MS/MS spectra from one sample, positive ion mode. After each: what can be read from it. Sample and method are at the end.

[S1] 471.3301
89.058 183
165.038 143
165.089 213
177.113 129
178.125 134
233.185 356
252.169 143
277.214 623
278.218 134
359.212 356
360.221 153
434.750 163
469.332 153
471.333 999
Tentative composition C26H47O7+. Some main peaks are unassigned, so the spectrum may be mixed. Observed at 7.8 min.

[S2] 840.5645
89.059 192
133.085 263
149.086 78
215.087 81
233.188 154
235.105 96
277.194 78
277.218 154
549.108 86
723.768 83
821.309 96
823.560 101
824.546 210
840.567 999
The ion is C42H82NO15+. This scan alone may not settle the call. Observed at 7.8 min.

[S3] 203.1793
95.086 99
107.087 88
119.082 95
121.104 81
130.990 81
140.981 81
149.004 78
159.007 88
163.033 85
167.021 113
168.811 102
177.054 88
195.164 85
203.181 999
Tentative composition C15H23+. This scan alone may not settle the call. Observed at 7.8 min.

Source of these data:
Organism or sample type: Citrus sinensis
Mass spectrometer: maXis 4G
Material: leaf
Extract: ethanol (100%)
Study: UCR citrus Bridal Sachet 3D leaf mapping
Tags: citrus, orange, HLB, greening, leaf
